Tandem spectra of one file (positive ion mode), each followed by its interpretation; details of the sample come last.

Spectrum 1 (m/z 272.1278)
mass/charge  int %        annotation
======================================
57.0703      2            C4H9+
69.0703      3            C5H9+
70.0655      11           C4H8N+
72.0808      4            C4H10N+
76.8785      1
81.0336      6            C5H5O+ loss of C11H13NO2
84.0448      3            C4H6NO+ loss of C12H12O2
84.0810      14           C5H10N+ loss of C11H8O3
84.9597      4
85.0284      2            C4H5O2+ loss of C12H13NO
86.0964      13           C5H12N+ loss of C11H6O3
90.0550      13           C3H8NO2+ loss of C13H10O
94.0649      1            C6H8N+ loss of C10H10O3
103.1227     2
110.0712     2
112.1117     3
115.0870     2
116.0706     7            C5H10NO2+ loss of C11H8O
122.0599     3            C7H8NO+ loss of C9H10O2
136.0756     12           C8H10NO+ loss of C8H8O2
137.0600     2            C8H9O2+ loss of C8H9NO
154.1228     9
155.1180     1
158.0925     3
183.1129     2
192.9105     6
196.1330     2
209.0941     2
214.1434     3
236.1640     18
238.9155     2
248.8994     2
254.1750     11
272.1279     100          C16H18NO3+ (precursor)
What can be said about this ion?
Best ion formula, uncertain: C16H18NO3+. The call may need more than this one scan. Estimated probability 0.53. Eluted at 2.0 min.

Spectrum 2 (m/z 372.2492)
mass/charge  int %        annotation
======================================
70.0654      15           C4H8N+
72.0811      14           C4H10N+
81.0334      3
84.0446      8            C4H6NO+
84.0809      61           C5H10N+
86.0602      15           C4H8NO+
86.0965      16           C5H12N+
110.0716     3
110.0966     6            C7H12N+
112.1120     10           C7H14N+
114.0914     10           C6H12NO+
116.0709     3
121.1012     10           C9H13+
124.0756     3
127.1230     2
128.0703     3
128.1073     3
129.1026     3
130.0497     6            C5H8NO3+
130.0864     55           C6H12NO2+
142.0866     18           C7H12NO2+
147.0764     6            C5H11N2O3+
154.1229     6            C9H16NO+
156.1017     12           C8H14NO2+
168.1013     14           C9H14NO2+
172.1333     7            C9H18NO2+
173.1286     85           C8H17N2O2+ loss of C10H17NO3
174.1322     3
183.1130     11           C9H15N2O2+ loss of C9H19NO3
208.1328     14           C12H18NO2+ loss of C6H16N2O3
224.1643     15           C13H22NO2+ loss of C5H12N2O3
225.1616     3
243.1704     3
309.2166     23           C17H29N2O3+ loss of CH5NO2
327.2283     6            C17H31N2O4+ loss of CH3NO
372.2497     100          C18H34N3O5+ (precursor)
What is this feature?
Best ion formula, uncertain: C18H34N3O5+. Estimated probability 0.61. Eluted at 2.0 min.

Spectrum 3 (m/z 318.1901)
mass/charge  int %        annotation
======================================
60.0448      8            C2H6NO+
70.0654      4            C4H8N+
72.0811      18           C4H10N+
84.0809      7            C5H10N+
86.0965      33           C5H12N+
87.0554      12
102.0914     5            C5H12NO+
111.0440     14           C6H7O2+
114.0913     5            C6H12NO+
116.0706     4
118.0862     3
132.1020     3
154.1228     19           C9H16NO+ loss of C6H12O5
159.1129     66
166.1228     11           C10H16NO+ loss of C5H12O5
173.1286     71
174.1318     4
187.1078     17
196.1332     10           C11H18NO2+ loss of C4H10O4
201.1235     17
231.1706     3
246.1490     12           C15H20NO2+ loss of H8O4
264.1592     20           C15H22NO3+ loss of 3 H2O
277.1297     16
282.1693     14           C15H24NO4+ loss of 2 H2O
300.1801     100          C15H26NO5+ loss of H2O
301.1831     10
302.1248     7
318.1943     30           C15H28NO6+ (precursor)
Which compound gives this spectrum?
Best ion formula, uncertain: C15H28NO6+. The call may need more than this one scan. Estimated probability 0.67. Eluted at 2.0 min.

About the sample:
Source: Homo sapiens
Instrument: Q Exactive
Treatment: stored dry (no buffer)
Material: stool
Method: C18 RP UHPLC positive, Q Exactive
Data set: Neurogerm Core buffer-stored samples.
Tags: GNPS, Metabolomics, Stool, Feces, Buffered, Optimization
